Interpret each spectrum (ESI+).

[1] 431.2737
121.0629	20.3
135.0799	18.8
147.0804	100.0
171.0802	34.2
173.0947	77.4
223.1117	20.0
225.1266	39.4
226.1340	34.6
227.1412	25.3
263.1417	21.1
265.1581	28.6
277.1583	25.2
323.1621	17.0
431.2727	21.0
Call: Ion formula probably C24H40NaO5+. This scan alone may not settle the call. Retention time: 7.1 min.
Fragment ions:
  121.0629 C6H10NaO+
  135.0799 C9H11O+
  147.0804 C10H11O+
  171.0802 C12H11O+
  173.0947 C12H13O+
  223.1117 C16H15O+
  225.1266 C16H17O+
  226.1340 C16H18O+•
  431.2727 C24H40NaO5+ precursor

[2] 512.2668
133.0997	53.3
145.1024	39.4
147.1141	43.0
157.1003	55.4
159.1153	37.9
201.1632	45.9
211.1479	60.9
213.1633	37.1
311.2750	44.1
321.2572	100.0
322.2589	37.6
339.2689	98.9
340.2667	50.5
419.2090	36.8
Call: Ion formula probably C26H42NO7S+. Retention time: 6.7 min.
Structure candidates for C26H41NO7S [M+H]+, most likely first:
  CC(CCC(=O)NCC(=O)O)C1CCC2C3CC=C4CC(OS(=O)(=O)O)CCC4(C)C3CCC12C (0.13)
  something else (0.87)
Fragment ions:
  133.0997 C10H13+
  157.1003 C12H13+
  159.1153 C12H15+
  201.1632 C15H21+
  211.1479 C16H19+
  213.1633 C16H21+
  311.2750 C20H39S+
  321.2572 C24H33+
  340.2667 C20H38NOS+
  419.2090 C20H35O7S+ (loss of C6H7N)

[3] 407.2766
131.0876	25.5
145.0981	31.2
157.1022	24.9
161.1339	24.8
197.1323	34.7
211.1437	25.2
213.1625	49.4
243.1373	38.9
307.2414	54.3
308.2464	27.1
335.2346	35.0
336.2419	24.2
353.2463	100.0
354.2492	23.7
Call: Likely 3-alpha-7-beta-12-keto, CC(CCC(=O)O)C1CCC2C3C(O)CC4CC(O)CCC4(C)C3CC(=O)C12C or a close isomer (C24H38O5, [M+H]+). Retention time: 6.6 min.

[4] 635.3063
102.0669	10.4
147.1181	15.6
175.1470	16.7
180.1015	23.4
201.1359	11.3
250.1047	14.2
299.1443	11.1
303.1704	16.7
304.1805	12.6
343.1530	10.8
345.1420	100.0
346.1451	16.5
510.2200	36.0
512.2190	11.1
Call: Ion C34H43N4O8+, likely [M+H]+ of C34H42N4O8; structure open. This scan alone may not settle the call. Retention time: 7.0 min.
Fragment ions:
  175.1470 C13H19+
  180.1015 C10H14NO2+
  299.1443 C10H23N2O8+
  303.1704 C17H23N2O3+
  304.1805 C20H22N3+
  345.1420 C18H21N2O5+
  510.2200 C27H32N3O7+
  512.2190 C32H32O6+•

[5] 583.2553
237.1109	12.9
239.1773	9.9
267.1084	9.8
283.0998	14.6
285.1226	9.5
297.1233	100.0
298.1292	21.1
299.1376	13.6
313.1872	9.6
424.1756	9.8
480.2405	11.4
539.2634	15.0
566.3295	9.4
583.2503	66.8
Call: Ion C33H35N4O6+, likely [M+H]+ of C33H34N4O6; structure open. Retention time: 7.1 min.
Fragment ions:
  239.1773 C18H23+
  267.1084 C11H15N4O4+
  283.0998 C20H13NO+•
  285.1226 C16H17N2O3+
  297.1233 C17H17N2O3+
  299.1376 C17H19N2O3+
  424.1756 C24H26NO6+
  480.2405 C31H32N2O3+•
  539.2634 C32H35N4O4+ (loss of CO2)
  583.2503 C33H35N4O6+ precursor

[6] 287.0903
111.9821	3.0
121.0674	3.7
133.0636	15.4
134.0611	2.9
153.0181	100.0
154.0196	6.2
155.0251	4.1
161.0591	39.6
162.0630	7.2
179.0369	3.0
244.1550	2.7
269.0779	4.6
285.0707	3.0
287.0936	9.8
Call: Tentatively isosakuranetin, COc1ccc(C2CC(=O)c3c(O)cc(O)cc3O2)cc1 (C16H14O5, [M+H]+). This scan alone may not settle the call. Retention time: 7.2 min.
Structure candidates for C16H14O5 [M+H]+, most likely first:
  isosakuranetin, COc1ccc(C2CC(=O)c3c(O)cc(O)cc3O2)cc1 (0.66)
  something else (0.34)
Fragment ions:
  133.0636 C9H9O+
  153.0181 C7H5O4+
  161.0591 C10H9O2+
  269.0779 C16H13O4+ (loss of H2O)
  287.0936 C16H15O5+ precursor

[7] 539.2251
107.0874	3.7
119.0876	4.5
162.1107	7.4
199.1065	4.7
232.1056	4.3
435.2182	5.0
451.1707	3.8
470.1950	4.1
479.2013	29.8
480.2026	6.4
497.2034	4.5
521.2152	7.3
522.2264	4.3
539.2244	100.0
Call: The ion is C28H36NaO9+. This ion alone may not settle the call. Retention time: 6.5 min.

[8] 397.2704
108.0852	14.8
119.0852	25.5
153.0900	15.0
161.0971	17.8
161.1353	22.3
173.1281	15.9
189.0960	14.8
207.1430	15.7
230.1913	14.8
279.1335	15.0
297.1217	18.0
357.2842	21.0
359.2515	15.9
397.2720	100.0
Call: Ion formula probably C24H38NaO3+. This scan alone may not settle the call. Some main peaks are unassigned, so the spectrum may be mixed. Retention time: 7.2 min.

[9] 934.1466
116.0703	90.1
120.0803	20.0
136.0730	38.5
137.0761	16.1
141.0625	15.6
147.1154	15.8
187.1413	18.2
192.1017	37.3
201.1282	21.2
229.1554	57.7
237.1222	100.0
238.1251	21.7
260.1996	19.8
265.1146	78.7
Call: Tentatively 3-Hydroxy-3-methylglutaryl-CoA, CC(O)(CC(=O)O)CC(=O)SCCNC(=O)CCNC(=O)C(O)C(C)(C)COP(=O)(O)OP(=O)(O)OCC1OC(n2cnc3c(N)ncnc32)C(O)C1OP(=O)(O)O (C27H44N7O20P3S, [M+Na]+). Retention time: 6.6 min.
Structure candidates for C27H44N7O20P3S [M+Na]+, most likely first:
  3-Hydroxy-3-methylglutaryl-CoA, CC(O)(CC(=O)O)CC(=O)SCCNC(=O)CCNC(=O)C(O)C(C)(C)COP(=O)(O)OP(=O)(O)OCC1OC(n2cnc3c(N)ncnc32)C(O)C1OP(=O)(O)O (0.58)
  something else (0.42)
Fragment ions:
  116.0703 C5H10NO2+
  120.0803 C8H10N+
  141.0625 C4H10N2NaO2+
  147.1154 C11H15+

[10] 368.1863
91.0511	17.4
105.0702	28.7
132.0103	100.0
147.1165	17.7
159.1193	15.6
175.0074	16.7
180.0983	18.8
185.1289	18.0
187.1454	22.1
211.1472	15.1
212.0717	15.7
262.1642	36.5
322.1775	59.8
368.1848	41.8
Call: The ion is C19H30NO4S+. This scan alone may not settle the call. Retention time: 6.6 min.

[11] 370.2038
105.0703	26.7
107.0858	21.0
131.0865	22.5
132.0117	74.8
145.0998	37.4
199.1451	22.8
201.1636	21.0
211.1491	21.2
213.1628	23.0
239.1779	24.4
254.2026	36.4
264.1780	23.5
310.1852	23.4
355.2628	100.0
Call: Ion formula probably C19H32NO4S+. This scan alone may not settle the call. Retention time: 7.2 min.
Fragment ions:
  105.0703 C8H9+
  107.0858 C8H11+
  132.0117 C4H6NO2S+
  145.0998 C11H13+
  201.1636 C15H21+
  211.1491 C13H23S+
  213.1628 C16H21+
  239.1779 C18H23+
  264.1780 C16H26NS+

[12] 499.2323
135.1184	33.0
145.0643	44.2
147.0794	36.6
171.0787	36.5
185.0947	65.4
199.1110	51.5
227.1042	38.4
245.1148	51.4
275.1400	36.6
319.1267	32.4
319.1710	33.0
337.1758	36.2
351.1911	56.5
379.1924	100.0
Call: Ion formula probably C28H35O8+. Retention time: 6.8 min.
Fragment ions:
  145.0643 C10H9O+
  147.0794 C10H11O+
  171.0787 C12H11O+
  185.0947 C13H13O+
  199.1110 C14H15O+
  227.1042 C15H15O2+
  245.1148 C15H17O3+
  275.1400 C20H19O+

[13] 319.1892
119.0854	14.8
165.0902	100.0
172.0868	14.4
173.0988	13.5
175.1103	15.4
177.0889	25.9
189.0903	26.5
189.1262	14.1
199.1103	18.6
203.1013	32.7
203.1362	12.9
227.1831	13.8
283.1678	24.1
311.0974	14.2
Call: Ion formula probably C19H27O4+. Retention time: 7.0 min.

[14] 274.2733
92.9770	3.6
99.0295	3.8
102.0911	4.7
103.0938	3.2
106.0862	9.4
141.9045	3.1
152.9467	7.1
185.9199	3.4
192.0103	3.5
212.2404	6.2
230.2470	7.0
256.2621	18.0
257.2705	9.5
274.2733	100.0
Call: The ion is C16H36NO2+. Retention time: 7.1 min.

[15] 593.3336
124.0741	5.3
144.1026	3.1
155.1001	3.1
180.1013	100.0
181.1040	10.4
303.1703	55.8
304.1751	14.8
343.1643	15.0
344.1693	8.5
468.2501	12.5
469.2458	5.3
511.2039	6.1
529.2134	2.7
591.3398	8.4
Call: Tentatively Urobilinogen, CCC1=C(C)C(Cc2[nH]c(Cc3[nH]c(CC4NC(=O)C(C)=C4CC)c(C)c3CCC(=O)O)c(CCC(=O)O)c2C)NC1=O (C33H44N4O6, [M+H]+). Retention time: 7.3 min.
Structure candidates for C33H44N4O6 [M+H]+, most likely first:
  Urobilinogen, CCC1=C(C)C(Cc2[nH]c(Cc3[nH]c(CC4NC(=O)C(C)=C4CC)c(C)c3CCC(=O)O)c(CCC(=O)O)c2C)NC1=O (0.62)
  CCC1=C(C)C(Cc2[nH]c(Cc3[nH]c(CC4NC(=O)C(CC)=C4C)c(C)c3CCC(=O)O)c(CCC(=O)O)c2C)NC1=O (0.06)
  something else (0.32)
Fragment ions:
  180.1013 C10H14NO2+
  303.1703 C17H23N2O3+
  343.1643 C19H23N2O4+

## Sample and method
Organisms in the study include: Homo sapiens, Rattus norvegicus
Mass spectrometer: maXis
Preparation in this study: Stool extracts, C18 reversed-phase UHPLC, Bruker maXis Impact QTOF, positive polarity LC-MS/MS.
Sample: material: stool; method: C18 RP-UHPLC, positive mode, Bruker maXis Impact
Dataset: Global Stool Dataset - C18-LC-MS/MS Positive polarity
